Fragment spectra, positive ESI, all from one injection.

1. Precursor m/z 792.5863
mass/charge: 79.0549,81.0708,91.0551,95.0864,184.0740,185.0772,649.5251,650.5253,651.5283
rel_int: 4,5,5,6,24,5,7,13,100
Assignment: Fragments with one fitting formula: 95.0864 C7H11+, 81.0708 C6H9+. No formula scored well. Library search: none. The spectrum may be mixed. Observed at 9.2 min. Collision energy 25.

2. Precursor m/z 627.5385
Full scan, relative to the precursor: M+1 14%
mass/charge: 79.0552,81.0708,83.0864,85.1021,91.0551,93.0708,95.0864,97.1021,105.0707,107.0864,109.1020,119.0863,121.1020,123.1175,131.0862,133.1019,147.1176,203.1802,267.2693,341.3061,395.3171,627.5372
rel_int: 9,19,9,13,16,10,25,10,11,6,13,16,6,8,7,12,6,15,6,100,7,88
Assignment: Composition C41H71O4+; not identified further. Class: Glycerolipids. Observed at 9.2 min. Collision energy 25.
Peak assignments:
- 627.5372: precursor
- 395.3171: C24H43O4+
- 267.2693: C18H35O+
- 203.1802: C15H23+
- 147.1176: C11H15+
- 133.1019: C10H13+
- 131.0862: C10H11+
- 123.1175: C9H15+
- 121.1020: C9H13+
- 119.0863: C9H11+
- 109.1020: C8H13+
- 107.0864: C8H11+
- 105.0707: C8H9+
- 97.1021: C7H13+
- 95.0864: C7H11+
- 93.0708: C7H9+
- 91.0551: C7H7+
- 85.1021: C6H13+
- 83.0864: C6H11+
- 81.0708: C6H9+
- 79.0552: C6H7+

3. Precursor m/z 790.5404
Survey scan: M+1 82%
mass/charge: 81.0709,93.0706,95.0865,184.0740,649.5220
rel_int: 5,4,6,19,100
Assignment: Composition C45H77NO8P+; not identified further. Observed at 9.3 min. Collision energy 25.

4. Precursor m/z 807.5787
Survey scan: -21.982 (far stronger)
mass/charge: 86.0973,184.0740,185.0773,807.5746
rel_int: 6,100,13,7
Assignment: Likely the lipid PC 38:6 (C46H80NO8P, [M+H]+). What was isolated is the M+1 isotope of that ion. Observed at 9.3 min. Collision energy 25.

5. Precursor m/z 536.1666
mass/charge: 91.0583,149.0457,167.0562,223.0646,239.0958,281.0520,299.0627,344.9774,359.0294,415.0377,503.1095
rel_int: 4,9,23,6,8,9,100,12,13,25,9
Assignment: Likely siloxane background ion. Observed at 9.3 min. Collision energy 25.

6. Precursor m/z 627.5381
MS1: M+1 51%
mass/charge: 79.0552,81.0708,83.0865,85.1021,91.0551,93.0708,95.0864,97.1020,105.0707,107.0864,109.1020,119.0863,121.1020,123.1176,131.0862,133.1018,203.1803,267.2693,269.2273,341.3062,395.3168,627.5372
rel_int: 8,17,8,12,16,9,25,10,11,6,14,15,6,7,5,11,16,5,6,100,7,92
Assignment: Tentative composition C41H71O4+. Observed at 9.3 min. Collision energy 25.
Peak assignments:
- 627.5372: precursor
- 267.2693: C18H35O+
- 203.1803: C15H23+
- 133.1018: C10H13+
- 131.0862: C10H11+
- 123.1176: C9H15+
- 121.1020: C9H13+
- 119.0863: C9H11+
- 109.1020: C8H13+
- 107.0864: C8H11+
- 105.0707: C8H9+
- 97.1020: C7H13+
- 95.0864: C7H11+
- 93.0708: C7H9+
- 91.0551: C7H7+
- 85.1021: C6H13+
- 83.0865: C6H11+
- 81.0708: C6H9+
- 79.0552: C6H7+

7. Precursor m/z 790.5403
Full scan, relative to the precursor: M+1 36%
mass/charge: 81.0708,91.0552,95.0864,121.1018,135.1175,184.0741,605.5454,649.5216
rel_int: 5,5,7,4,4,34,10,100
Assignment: Composition C45H77NO8P+; not identified further. Observed at 9.4 min. Collision energy 25.

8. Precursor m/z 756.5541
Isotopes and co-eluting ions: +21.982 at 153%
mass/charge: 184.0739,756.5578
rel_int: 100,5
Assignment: C42H79NO8P+; most likely C42H78NO8P as [M+H]+. No structure assigned. Class: Glycerophospholipids. Observed at 9.4 min. Collision energy 25.
Peak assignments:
- 756.5578: precursor
- 184.0739: C5H15NO4P+

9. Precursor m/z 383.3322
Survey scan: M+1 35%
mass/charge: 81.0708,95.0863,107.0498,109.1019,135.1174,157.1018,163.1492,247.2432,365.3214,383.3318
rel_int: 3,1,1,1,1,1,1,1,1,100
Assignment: Tentatively 3,5-cholestadien-7-one, CC(C)CCCC(C)C1CCC2C3C(=O)C=C4C=CCCC4(C)C3CCC12C (C27H42O, [M+H]+). Class: Steroids and steroid derivatives. Observed at 9.4 min. Collision energy 25.
Candidates, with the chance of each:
- 3,5-cholestadien-7-one, CC(C)CCCC(C)C1CCC2C3C(=O)C=C4C=CCCC4(C)C3CCC12C as [M+H]+ (51%)
- CC(C)CCCC(C)C1CCC2C3=CC=C4CC(=O)CCC4(C)C3CCC21C as [M+H]+ (13%)
- 7-Oxocholesterol, CC(C)CCCC(C)C1CCC2C3C(=O)C=C4CC(O)CCC4(C)C3CCC12C as [M+H-H2O]+ (4%)
- CC(C)CCCC(C)C1CCC2C3C(C=O)=C4C=CCCC4(C)C3CCC12C as [M+H]+ (4%)
- other (28%)
Peak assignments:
- 383.3318: precursor
- 247.2432: C18H31+
- 163.1492: C12H19+
- 157.1018: C12H13+
- 135.1174: C10H15+
- 109.1019: C8H13+
- 107.0498: C7H7O+
- 95.0863: C7H11+
- 81.0708: C6H9+

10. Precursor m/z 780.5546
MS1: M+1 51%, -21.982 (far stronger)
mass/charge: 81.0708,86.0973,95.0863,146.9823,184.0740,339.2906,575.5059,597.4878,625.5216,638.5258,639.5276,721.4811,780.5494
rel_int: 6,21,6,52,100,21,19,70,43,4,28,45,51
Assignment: Fragments with one fitting formula: 95.0863 C7H11+, 86.0973 C5H12N+, 81.0708 C6H9+. No formula scored well. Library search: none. Observed at 9.4 min. Collision energy 25.

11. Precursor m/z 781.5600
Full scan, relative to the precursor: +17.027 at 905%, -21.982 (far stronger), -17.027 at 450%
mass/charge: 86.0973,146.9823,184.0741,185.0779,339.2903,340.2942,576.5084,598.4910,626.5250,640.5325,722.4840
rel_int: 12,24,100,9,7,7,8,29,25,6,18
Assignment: [M+H]+ of PC 36:5, C44H78NO8P. What was isolated is the M+1 isotope of that ion. Observed at 9.5 min. Collision energy 25.

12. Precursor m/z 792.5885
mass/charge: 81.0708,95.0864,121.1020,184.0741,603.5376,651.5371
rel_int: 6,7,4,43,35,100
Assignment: Fragments with one fitting formula: 95.0864 C7H11+, 81.0708 C6H9+. No formula scored well. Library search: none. The spectrum may be mixed. Observed at 9.5 min. Collision energy 25.

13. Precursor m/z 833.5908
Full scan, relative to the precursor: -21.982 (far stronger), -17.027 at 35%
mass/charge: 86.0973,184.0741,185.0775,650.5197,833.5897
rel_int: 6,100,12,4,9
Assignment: [M+H]+ of PC 40:7, C48H82NO8P. What was isolated is the M+1 isotope of that ion. Observed at 9.5 min. Collision energy 25.

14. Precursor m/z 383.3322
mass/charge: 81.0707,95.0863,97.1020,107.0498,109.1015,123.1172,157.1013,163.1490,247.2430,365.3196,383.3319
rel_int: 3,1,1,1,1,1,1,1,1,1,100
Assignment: Tentatively 3,5-cholestadien-7-one, CC(C)CCCC(C)C1CCC2C3C(=O)C=C4C=CCCC4(C)C3CCC12C (C27H42O, [M+H]+). Class: Steroids and steroid derivatives. Observed at 9.5 min. Collision energy 25.
Candidates, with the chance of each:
- 3,5-cholestadien-7-one, CC(C)CCCC(C)C1CCC2C3C(=O)C=C4C=CCCC4(C)C3CCC12C as [M+H]+ (51%)
- CC(C)CCCC(C)C1CCC2C3=CC=C4CC(=O)CCC4(C)C3CCC21C as [M+H]+ (13%)
- 7-Oxocholesterol, CC(C)CCCC(C)C1CCC2C3C(=O)C=C4CC(O)CCC4(C)C3CCC12C as [M+H-H2O]+ (4%)
- CC(C)CCCC(C)C1CCC2C3C(C=O)=C4C=CCCC4(C)C3CCC12C as [M+H]+ (4%)
- other (28%)
Peak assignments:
- 383.3319: precursor
- 247.2430: C18H31+
- 163.1490: C12H19+
- 123.1172: C9H15+
- 109.1015: C8H13+
- 107.0498: C7H7O+
- 97.1020: C7H13+
- 95.0863: C7H11+
- 81.0707: C6H9+

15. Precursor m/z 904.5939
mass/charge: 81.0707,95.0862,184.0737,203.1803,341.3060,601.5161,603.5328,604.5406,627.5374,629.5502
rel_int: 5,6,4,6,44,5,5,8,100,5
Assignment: Tentative composition C45H88NNaO13P+. This ion alone may not settle the call. Observed at 9.5 min. Collision energy 25.
Peak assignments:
- 629.5502: C39H74NaO4+
- 627.5374: C39H72NaO4+
- 203.1803: C15H23+
- 95.0862: C7H11+
- 81.0707: C6H9+

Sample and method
Instrument: Thermo Q Exactive Plus Orbitrap
Study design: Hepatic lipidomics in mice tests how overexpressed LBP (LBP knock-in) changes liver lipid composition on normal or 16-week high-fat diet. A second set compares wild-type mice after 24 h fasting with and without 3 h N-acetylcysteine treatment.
Method: positive mode, reversed phase C18
Run type: pooled QC
This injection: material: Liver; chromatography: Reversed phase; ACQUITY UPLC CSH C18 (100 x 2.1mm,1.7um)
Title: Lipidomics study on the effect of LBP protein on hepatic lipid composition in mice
